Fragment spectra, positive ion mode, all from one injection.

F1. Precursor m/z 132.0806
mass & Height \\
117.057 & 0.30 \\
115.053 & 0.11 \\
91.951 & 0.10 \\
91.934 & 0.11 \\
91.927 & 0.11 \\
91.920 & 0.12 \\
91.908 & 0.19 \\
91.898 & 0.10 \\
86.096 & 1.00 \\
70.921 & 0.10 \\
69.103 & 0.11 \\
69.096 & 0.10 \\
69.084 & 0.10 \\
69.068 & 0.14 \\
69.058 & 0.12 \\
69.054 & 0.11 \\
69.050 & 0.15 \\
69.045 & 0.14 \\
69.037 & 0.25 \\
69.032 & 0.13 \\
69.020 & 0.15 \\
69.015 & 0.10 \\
Best ion formula, uncertain: C9H10N+. Much of the strong signal is not assigned to this ion. RT = 3.8 min

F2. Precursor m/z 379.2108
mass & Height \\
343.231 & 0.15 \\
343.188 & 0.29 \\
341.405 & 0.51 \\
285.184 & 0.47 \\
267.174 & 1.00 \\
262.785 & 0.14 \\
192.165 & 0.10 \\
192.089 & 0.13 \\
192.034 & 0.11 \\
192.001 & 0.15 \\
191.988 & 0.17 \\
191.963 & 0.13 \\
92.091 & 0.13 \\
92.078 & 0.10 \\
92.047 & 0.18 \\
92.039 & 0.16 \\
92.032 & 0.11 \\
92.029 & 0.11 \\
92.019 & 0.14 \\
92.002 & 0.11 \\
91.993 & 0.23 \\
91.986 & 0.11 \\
[M+H]+ of C21H30O6; best candidate, uncertain: 6-beta-Hydroxycortisol, CC12CCC(=O)C=C1C(O)CC1C2C(O)CC2(C)C1CCC2(O)C(=O)CO. Much of the strong signal is not assigned to this ion. RT = 6.4 min

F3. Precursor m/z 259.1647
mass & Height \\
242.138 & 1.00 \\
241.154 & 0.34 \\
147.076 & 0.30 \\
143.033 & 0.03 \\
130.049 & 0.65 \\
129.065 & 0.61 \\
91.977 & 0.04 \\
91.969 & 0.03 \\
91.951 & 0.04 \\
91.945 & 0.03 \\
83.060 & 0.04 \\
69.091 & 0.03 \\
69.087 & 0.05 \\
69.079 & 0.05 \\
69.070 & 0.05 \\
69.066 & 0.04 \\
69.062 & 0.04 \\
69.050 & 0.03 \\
[M+H]+ of C12H22N2O4; probably Gln-C7:0, CCCCCCC(=O)NC(CCC(N)=O)C(=O)O or a near isomer. Likely class: Carboxylic acids and derivatives. RT = 6.2 min.
Chance of each structure for C12H22N2O4 [M+H]+: 0.48 Gln-C7:0, CCCCCCC(=O)NC(CCC(N)=O)C(=O)O | 0.52 something else
Assigned peaks: 69.070 C5H9+ | 83.060 C4H7N2+ | 129.065 C5H9N2O2+ | 130.049 C5H8NO3+ | 147.076 C5H11N2O3+ | 241.154 C12H21N2O3+ | 242.138 C12H20NO4+

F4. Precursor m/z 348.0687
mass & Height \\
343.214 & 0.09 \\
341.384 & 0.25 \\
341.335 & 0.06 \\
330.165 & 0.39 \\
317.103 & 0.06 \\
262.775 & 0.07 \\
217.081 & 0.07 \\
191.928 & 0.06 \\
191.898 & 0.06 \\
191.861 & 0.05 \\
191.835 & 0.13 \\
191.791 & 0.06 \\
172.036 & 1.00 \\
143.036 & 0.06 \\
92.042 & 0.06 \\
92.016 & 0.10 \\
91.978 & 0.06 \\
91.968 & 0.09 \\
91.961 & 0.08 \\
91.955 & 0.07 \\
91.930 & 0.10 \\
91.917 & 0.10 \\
Best ion formula, uncertain: C14H15NNaO8+. This ion alone may not settle the call. RT = 3.9 min.
Assigned peaks: 172.036 C8H7NNaO2+

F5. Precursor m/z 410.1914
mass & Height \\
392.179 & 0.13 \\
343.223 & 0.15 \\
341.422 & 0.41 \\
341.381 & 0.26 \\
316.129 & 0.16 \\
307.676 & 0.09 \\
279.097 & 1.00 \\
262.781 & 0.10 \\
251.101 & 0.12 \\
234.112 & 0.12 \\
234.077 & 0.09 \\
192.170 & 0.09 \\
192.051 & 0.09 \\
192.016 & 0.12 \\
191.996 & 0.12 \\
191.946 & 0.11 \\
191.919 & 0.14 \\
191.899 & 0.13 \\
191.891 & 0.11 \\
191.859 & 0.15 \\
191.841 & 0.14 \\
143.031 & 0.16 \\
Best ion formula, uncertain: C19H28N3O7+. Much of the strong signal is not assigned to this ion. RT = 5.0 min

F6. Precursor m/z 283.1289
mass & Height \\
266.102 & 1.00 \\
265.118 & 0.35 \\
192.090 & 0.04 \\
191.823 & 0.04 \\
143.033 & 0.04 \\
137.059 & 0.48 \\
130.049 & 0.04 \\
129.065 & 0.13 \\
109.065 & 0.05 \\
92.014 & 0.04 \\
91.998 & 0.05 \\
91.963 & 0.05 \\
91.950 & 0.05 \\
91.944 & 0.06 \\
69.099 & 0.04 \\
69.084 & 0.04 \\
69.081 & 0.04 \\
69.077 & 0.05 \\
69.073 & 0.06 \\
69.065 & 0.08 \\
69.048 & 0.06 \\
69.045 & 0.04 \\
Ion C13H19N2O5+, likely [M+H]+ of C13H18N2O5; structure open. Likely class: Carboxylic acids and derivatives. RT = 5.7 min.
Assigned peaks: 91.998 CH2NO4+ | 109.065 C7H9O+ | 129.065 C5H9N2O2+ | 130.049 C5H8NO3+ | 137.059 C8H9O2+ | 265.118 C13H17N2O4+ | 266.102 C13H16NO5+

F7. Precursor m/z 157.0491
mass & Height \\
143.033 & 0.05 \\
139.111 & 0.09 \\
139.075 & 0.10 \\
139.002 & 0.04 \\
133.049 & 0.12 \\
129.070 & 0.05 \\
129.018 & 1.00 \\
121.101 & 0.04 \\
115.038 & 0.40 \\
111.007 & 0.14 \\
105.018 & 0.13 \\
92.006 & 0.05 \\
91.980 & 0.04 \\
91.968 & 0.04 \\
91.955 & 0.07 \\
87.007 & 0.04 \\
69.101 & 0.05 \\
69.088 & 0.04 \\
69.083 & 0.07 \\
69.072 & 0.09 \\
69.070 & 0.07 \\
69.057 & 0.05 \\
Ion C7H9O4+, likely [M+H]+ of C7H8O4; structure open. RT = 6.0 min.
Assigned peaks: 69.070 C5H9+ | 105.018 C3H5O4+ | 111.007 C5H3O3+ | 115.038 C5H7O3+ | 129.018 C5H5O4+ | 143.033 C6H7O4+

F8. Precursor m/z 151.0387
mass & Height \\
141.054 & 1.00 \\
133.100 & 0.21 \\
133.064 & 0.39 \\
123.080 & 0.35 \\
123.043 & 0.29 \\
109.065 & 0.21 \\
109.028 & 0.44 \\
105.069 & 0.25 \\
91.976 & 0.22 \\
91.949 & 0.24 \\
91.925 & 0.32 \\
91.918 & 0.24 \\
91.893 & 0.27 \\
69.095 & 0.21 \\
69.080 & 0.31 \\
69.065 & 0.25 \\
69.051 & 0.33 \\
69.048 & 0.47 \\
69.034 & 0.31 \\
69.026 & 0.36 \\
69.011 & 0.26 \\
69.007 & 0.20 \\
Best ion formula, uncertain: C8H7O3+. Much of the strong signal is not assigned to this ion. RT = 4.2 min

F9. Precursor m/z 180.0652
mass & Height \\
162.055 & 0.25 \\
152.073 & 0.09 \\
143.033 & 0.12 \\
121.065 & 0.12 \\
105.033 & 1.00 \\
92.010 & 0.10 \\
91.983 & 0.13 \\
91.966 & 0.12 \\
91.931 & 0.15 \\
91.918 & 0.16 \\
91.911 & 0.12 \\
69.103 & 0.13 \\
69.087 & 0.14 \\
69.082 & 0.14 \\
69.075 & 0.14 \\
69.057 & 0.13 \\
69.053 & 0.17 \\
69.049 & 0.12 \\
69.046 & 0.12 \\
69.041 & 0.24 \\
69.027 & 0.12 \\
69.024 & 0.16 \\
[M+H]+ of C9H9NO3; a weak lead is Hippuric acid, O=C(O)CNC(=O)c1ccccc1 or something close to it. Much of the strong signal is not assigned to this ion. RT = 3.5 min

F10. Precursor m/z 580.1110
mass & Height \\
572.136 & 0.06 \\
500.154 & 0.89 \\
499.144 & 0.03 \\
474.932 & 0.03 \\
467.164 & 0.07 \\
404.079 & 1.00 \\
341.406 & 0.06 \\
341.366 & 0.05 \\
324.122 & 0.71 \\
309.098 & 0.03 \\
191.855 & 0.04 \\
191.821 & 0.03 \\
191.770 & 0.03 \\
Ion C25H26NO13S+, likely [M+H]+ of C25H25NO13S; structure open. RT = 4.9 min.
Assigned peaks: 324.122 C19H18NO4+ | 404.079 C19H18NO7S+ | 500.154 C25H26NO10+

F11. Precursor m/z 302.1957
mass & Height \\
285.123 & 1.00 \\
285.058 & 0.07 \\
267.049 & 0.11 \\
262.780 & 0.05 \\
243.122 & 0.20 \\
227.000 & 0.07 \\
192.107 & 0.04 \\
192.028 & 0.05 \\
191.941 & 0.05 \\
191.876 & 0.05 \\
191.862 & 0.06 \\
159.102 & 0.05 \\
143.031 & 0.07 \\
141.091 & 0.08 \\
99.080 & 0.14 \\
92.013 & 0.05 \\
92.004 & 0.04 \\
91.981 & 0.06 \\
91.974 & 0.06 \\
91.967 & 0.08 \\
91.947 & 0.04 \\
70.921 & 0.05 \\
Best ion formula, uncertain: C15H28NO5+. Much of the strong signal is not assigned to this ion. RT = 5.1 min

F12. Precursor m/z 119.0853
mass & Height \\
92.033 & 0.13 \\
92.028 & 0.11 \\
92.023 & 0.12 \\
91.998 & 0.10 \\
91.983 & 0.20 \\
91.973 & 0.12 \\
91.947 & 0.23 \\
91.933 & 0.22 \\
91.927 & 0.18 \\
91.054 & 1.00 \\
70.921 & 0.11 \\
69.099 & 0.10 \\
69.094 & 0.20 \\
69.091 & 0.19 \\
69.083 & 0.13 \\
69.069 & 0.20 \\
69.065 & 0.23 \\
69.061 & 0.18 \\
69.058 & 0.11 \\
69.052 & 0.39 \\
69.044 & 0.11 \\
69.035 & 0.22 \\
Best ion formula, uncertain: C9H11+. Much of the strong signal is not assigned to this ion. RT = 5.6 min

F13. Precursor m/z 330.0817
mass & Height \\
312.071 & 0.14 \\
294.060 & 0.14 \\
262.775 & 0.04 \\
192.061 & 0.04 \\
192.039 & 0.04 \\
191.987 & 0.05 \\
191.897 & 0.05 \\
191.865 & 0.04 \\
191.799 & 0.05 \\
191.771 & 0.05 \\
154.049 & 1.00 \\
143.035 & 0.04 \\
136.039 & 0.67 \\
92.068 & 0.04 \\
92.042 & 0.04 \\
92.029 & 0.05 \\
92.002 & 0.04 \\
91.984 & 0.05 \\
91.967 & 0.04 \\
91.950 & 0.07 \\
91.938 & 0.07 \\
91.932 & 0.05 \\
Composition C13H16NO9+; not identified further. This scan alone may not settle the call. RT = 3.6 min.
Assigned peaks: 136.039 C7H6NO2+ | 154.049 C7H8NO3+ | 294.060 C13H12NO7+ | 312.071 C13H14NO8+

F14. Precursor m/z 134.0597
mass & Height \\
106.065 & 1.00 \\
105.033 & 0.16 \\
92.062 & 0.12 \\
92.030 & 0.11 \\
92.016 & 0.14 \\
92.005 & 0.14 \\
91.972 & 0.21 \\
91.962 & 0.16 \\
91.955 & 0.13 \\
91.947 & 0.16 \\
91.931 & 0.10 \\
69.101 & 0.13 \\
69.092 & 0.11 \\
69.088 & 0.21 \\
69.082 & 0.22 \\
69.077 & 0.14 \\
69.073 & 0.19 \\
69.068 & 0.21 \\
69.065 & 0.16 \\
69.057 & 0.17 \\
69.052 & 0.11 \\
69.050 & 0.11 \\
Composition C8H8NO+; not identified further. Much of the strong signal is not assigned to this ion. RT = 5.7 min

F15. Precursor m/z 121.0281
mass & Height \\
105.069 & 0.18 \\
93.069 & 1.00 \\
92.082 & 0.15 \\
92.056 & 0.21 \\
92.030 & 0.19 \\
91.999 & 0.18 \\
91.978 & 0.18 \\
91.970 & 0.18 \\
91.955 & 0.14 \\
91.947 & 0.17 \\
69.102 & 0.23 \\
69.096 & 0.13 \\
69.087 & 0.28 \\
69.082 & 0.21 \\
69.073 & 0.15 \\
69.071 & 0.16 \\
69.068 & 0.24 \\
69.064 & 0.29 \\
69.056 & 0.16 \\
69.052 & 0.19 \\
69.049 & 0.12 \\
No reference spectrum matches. Formula: undetermined. RT = 5.7 min

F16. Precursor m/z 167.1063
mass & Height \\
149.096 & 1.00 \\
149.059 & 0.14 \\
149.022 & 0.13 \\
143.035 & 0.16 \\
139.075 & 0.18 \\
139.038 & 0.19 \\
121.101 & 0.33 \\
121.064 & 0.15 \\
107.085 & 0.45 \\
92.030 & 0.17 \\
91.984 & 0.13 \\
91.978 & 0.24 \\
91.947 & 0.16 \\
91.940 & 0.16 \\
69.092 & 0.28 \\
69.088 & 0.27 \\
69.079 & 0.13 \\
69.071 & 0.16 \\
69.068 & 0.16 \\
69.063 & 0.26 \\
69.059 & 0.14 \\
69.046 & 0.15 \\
Ion C10H15O2+, likely [M+H]+ of C10H14O2; structure open. Much of the strong signal is not assigned to this ion. RT = 5.5 min

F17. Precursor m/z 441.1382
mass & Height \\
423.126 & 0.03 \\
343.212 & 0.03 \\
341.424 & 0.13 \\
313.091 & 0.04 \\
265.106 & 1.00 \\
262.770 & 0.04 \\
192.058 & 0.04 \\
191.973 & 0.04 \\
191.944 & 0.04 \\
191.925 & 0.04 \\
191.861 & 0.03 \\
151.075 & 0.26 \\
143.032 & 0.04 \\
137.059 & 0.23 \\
Best ion formula, uncertain: C20H25O11+. This scan alone may not settle the call. RT = 5.9 min.
Assigned peaks: 137.059 C8H9O2+ | 151.075 C9H11O2+ | 265.106 C14H17O5+

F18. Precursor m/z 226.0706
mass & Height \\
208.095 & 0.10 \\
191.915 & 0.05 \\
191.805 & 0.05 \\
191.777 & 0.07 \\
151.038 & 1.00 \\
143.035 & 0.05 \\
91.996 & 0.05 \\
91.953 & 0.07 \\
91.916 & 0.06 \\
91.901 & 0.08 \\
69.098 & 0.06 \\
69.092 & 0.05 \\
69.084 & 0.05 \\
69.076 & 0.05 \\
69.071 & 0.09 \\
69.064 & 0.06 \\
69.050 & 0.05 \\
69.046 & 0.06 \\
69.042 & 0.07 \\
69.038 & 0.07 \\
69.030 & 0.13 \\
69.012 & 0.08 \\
Best ion formula, uncertain: C10H12NO5+. Likely class: Carboxylic acids and derivatives. RT = 4.1 min.
Assigned peaks: 69.071 C5H9+ | 151.038 C8H7O3+

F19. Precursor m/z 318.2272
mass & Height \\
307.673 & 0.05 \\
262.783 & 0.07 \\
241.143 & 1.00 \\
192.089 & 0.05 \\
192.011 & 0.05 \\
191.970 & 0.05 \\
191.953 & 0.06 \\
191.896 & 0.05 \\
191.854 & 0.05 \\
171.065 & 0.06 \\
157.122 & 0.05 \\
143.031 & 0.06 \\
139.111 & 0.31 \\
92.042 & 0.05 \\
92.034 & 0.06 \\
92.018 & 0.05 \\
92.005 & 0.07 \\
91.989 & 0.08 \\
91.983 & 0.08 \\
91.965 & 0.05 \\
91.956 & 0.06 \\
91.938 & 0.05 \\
Best ion formula, uncertain: C16H32NO5+. RT = 5.1 min.
Assigned peaks: 92.034 C2H6NO3+ | 139.111 C9H15O+ | 157.122 C9H17O2+ | 171.065 C8H11O4+ | 241.143 C13H21O4+

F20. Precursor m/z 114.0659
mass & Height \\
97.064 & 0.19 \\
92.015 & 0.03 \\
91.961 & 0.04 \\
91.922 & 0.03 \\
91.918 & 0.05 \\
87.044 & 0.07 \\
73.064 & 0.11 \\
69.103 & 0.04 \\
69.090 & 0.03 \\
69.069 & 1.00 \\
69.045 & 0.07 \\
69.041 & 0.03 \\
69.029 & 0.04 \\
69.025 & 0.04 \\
Ion C4H8N3O+, likely [M+H]+ of C4H7N3O; structure open. Much of the strong signal is not assigned to this ion. RT = 3.6 min

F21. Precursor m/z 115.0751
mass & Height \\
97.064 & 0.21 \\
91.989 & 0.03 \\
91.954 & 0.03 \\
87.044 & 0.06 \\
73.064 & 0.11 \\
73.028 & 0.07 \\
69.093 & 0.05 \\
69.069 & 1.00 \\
Ion C6H11O2+, likely [M+H]+ of C6H10O2; structure open. Likely class: Lactones. RT = 4.6 min.
Chance of each structure for C6H10O2 [M+H]+: 0.21 Caprolactone, O=C1CCCCCO1 | 0.07 5-Hexanolide, CC1CCCC(=O)O1 | 0.05 Gamma-Caprolactone, CCC1CCC(=O)O1 | 0.67 something else
Assigned peaks: 69.069 C5H9+ | 73.028 C3H5O2+ | 73.064 C4H9O+ | 87.044 C4H7O2+ | 97.064 C6H9O+

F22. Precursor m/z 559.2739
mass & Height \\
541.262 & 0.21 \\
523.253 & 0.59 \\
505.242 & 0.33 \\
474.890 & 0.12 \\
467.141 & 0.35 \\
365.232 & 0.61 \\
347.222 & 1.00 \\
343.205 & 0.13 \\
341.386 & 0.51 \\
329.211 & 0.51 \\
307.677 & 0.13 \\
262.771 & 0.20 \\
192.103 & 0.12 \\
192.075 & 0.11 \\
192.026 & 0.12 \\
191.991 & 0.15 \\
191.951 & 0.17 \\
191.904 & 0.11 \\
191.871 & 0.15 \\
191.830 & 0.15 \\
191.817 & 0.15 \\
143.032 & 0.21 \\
Ion C27H43O12+, likely [M+H]+ of C27H42O12; structure open. RT = 5.7 min.
Assigned peaks: 329.211 C21H29O3+ | 347.222 C21H31O4+ | 365.232 C21H33O5+ | 505.242 C27H37O9+ | 523.253 C27H39O10+ | 541.262 C27H41O11+

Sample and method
Organism: Homo sapiens
Mass spectrometer: LTQ Orbitrap
Treatment: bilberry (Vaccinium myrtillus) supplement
Time: 48 h
Method: positive ionization, DDA, LTQ Orbitrap
Material: urine
Title: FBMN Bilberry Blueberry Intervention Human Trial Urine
